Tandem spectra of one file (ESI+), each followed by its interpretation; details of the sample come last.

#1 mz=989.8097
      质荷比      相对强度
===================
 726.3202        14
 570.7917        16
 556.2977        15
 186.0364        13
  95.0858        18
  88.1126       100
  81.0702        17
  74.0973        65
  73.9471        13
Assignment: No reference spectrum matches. No confident formula. Fragments with one fitting formula: 95.0858 C7H11+, 88.1126 C5H14N+, 81.0702 C6H9+, 74.0973 C4H12N+. The spectrum may be mixed. RT 15.5 min. Collision energy 40.

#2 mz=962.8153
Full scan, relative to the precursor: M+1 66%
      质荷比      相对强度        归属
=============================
 671.4726        17
 370.7717        16
 327.9552        15
 273.0149        15
 269.7505        15
 251.2297        18
 236.7441        18
 211.0413        14
 174.0719        16
 118.0602        14
 102.1280        16
  95.0859        21  C7H11+
  93.0698        17   C7H9+
  88.1126       100
  80.8821        17
  74.0969        32
  67.0551        22   C5H7+
Assignment: Best ion formula, uncertain: C62H108NO6+. Likely class: Glycerolipids. RT 15.5 min. Collision energy 40.

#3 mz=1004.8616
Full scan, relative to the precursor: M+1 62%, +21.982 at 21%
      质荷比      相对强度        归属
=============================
 102.1280       100
  88.1125         3
  85.1017        18  C6H13+
  74.0971         3
Assignment: Best ion formula, uncertain: C65H114NO6+. Likely class: Glycerolipids. RT 15.5 min. Collision energy 40.

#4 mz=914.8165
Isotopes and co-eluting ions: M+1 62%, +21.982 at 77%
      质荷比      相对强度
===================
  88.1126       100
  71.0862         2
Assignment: Best ion formula, uncertain: C58H108NO6+. RT 15.5 min. Collision energy 40.

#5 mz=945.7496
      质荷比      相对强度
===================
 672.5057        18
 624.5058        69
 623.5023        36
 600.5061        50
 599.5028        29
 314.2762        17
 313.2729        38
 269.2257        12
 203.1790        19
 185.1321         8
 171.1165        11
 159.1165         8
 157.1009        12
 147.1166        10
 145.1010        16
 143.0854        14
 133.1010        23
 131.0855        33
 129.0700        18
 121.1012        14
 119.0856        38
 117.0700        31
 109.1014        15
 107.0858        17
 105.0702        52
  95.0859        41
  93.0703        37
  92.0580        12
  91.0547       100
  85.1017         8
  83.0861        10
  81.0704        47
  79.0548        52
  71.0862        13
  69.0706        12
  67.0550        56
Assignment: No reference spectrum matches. No confident formula. Fragments with one fitting formula: 159.1165 C12H15+, 157.1009 C12H13+, 147.1166 C11H15+, 145.1010 C11H13+, 143.0854 C11H11+, 133.1010 C10H13+, 131.0855 C10H11+, 129.0700 C10H9+, 121.1012 C9H13+, 119.0856 C9H11+, 117.0700 C9H9+, 109.1014 C8H13+, 107.0858 C8H11+, 105.0702 C8H9+, 95.0859 C7H11+, 93.0703 C7H9+, 91.0547 C7H7+, 85.1017 C6H13+, 83.0861 C6H11+, 81.0704 C6H9+, 79.0548 C6H7+, 71.0862 C5H11+, 69.0706 C5H9+, 67.0550 C5H7+. The spectrum may be mixed. RT 15.5 min. Collision energy 40.

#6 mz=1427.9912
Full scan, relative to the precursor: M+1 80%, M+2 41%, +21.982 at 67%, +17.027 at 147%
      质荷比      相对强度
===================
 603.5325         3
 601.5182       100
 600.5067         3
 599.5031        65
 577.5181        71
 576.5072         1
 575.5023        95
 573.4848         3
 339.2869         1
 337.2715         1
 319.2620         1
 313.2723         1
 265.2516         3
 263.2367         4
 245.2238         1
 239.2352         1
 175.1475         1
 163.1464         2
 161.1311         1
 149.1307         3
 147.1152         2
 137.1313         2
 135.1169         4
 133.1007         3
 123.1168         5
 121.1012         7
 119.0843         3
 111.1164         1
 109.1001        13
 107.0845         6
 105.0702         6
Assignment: Composition C79H145O17P2+; not identified further. Much of the strong signal is not assigned to this ion. RT 15.5 min. Collision energy 40.

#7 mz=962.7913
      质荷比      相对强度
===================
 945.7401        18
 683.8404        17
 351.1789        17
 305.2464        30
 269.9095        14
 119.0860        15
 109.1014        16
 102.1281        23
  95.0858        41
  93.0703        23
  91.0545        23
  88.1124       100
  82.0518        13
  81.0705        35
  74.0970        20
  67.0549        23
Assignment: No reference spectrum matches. No confident formula. Fragments with one fitting formula: 119.0860 C9H11+, 109.1014 C8H13+, 102.1281 C6H16N+, 95.0858 C7H11+, 93.0703 C7H9+, 91.0545 C7H7+, 88.1124 C5H14N+, 81.0705 C6H9+, 74.0970 C4H12N+, 67.0549 C5H7+. The spectrum may be mixed. RT 15.5 min. Collision energy 40.

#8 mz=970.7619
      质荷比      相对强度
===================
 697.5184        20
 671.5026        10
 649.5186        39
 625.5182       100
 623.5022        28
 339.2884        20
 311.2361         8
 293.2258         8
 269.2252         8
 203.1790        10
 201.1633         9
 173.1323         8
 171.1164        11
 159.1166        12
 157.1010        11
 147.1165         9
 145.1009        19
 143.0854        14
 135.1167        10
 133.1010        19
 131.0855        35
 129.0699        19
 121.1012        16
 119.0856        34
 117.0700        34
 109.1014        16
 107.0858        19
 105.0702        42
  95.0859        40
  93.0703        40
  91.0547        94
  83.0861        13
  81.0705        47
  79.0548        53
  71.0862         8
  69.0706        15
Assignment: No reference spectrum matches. No confident formula. Fragments with one fitting formula: 173.1323 C13H17+, 159.1166 C12H15+, 157.1010 C12H13+, 147.1165 C11H15+, 145.1009 C11H13+, 143.0854 C11H11+, 135.1167 C10H15+, 133.1010 C10H13+, 131.0855 C10H11+, 129.0699 C10H9+, 121.1012 C9H13+, 119.0856 C9H11+, 117.0700 C9H9+, 109.1014 C8H13+, 107.0858 C8H11+, 105.0702 C8H9+, 95.0859 C7H11+, 93.0703 C7H9+, 91.0547 C7H7+, 83.0861 C6H11+, 81.0705 C6H9+, 79.0548 C6H7+, 71.0862 C5H11+, 69.0706 C5H9+. The spectrum may be mixed. RT 15.5 min. Collision energy 40.

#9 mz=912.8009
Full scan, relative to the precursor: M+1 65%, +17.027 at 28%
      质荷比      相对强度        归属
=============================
 902.3144        48
 715.4382        38
 474.1485        40
 465.6519        37
 384.1429        38
  95.0861        38  C7H11+
  88.1128        86 C5H14N+
  74.0973       100 C4H12N+
  69.0708        38   C5H9+
  67.0552        50   C5H7+
Assignment: Best ion formula, uncertain: C58H106NO6+. RT 15.5 min. Collision energy 40.

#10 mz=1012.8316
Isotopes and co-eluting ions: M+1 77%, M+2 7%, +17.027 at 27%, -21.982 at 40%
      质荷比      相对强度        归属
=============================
 622.3106        61
 587.2592        60
 102.0909        72
  95.0859        83  C7H11+
  91.0544        54   C7H7+
  88.1123        56
  84.1101        50
  81.0701       100   C6H9+
Assignment: Best ion formula, uncertain: C66H110NO6+. A better scan would help confirm this. RT 15.5 min. Collision energy 40.

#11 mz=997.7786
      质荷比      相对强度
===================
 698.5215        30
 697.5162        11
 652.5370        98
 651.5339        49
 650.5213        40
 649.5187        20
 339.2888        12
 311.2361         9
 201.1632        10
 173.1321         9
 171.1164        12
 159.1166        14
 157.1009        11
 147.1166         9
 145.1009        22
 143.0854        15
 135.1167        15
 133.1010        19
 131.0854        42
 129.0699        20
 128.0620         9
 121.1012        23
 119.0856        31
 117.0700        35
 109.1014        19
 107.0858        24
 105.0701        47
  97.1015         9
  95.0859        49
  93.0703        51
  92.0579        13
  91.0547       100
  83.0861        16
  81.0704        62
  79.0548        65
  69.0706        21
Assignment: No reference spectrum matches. No confident formula. Fragments with one fitting formula: 159.1166 C12H15+, 157.1009 C12H13+, 147.1166 C11H15+, 145.1009 C11H13+, 143.0854 C11H11+, 135.1167 C10H15+, 133.1010 C10H13+, 131.0854 C10H11+, 129.0699 C10H9+, 121.1012 C9H13+, 119.0856 C9H11+, 117.0700 C9H9+, 109.1014 C8H13+, 107.0858 C8H11+, 105.0701 C8H9+, 97.1015 C7H13+, 95.0859 C7H11+, 93.0703 C7H9+, 91.0547 C7H7+, 83.0861 C6H11+, 81.0704 C6H9+, 79.0548 C6H7+, 69.0706 C5H9+. The spectrum may be mixed. RT 15.5 min. Collision energy 40.

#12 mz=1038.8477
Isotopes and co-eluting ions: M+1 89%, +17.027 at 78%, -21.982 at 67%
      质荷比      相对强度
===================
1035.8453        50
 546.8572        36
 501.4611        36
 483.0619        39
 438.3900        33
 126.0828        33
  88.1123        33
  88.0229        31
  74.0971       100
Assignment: Best ion formula, uncertain: C68H112NO6+. A better scan would help confirm this. RT 15.6 min. Collision energy 40.

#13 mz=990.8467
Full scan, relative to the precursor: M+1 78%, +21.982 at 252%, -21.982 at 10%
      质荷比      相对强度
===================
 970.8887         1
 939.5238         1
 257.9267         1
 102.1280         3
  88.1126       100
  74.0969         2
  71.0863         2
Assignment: Best ion formula, uncertain: C64H112NO6+. RT 15.6 min. Collision energy 40.

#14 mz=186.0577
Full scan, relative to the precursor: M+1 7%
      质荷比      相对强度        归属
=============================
 186.0577       100 precursor
 168.0470         8
 133.9647         1
 126.1274         1
 126.0908         1
 117.9694         1
 115.9541         3
 106.0654        30  C7H8N+
  93.0577        12 C6H7N+•
  84.9601         3
  80.0496         1
  77.0385         1
  72.0814         1
  62.9850         1
  59.9413         1
Assignment: Best ion formula, uncertain: C8H12NO2S+. This spectrum alone may not be enough to confirm it. RT 15.6 min. Collision energy 40.

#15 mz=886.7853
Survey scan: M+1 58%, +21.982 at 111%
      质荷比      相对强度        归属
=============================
 886.7748         5
 850.2719         2
 756.2789         2
 751.1601         2
 657.7610         2
 558.5586        21
 537.2349         2
 389.9001         2
 347.3183         2
 336.3265         3
 315.2197         2
 264.2679       100 C18H34N+
 246.9356         2
 233.2443         2
 176.8214         2
 109.1013         2
  96.0811         3
  95.0859         4  C7H11+
  93.0703         6   C7H9+
  91.0547         2
  88.1126         3
  83.0860         2
  82.0657        19
  81.0704         6   C6H9+
  79.0548         6   C6H7+
  69.0706         3
  67.0550         5   C5H7+
Assignment: Composition C56H104NO6+; not identified further. A better scan would help confirm this. RT 15.6 min. Collision energy 40.

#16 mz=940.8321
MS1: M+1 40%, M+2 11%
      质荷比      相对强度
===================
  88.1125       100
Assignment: Best ion formula, uncertain: C60H110NO6+. A better scan would help confirm this. RT 15.6 min. Collision energy 40.

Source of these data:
Sample origin: Mus musculus
Acquired on: Thermo Q Exactive Plus Orbitrap
This injection: treatment: sham surgery (control); material: heart; method: positive ion mode, reversed phase C18; genotype: Fgf21 floxed control (wild type); time: 3 days post-surgery; sample source: Heart
Title: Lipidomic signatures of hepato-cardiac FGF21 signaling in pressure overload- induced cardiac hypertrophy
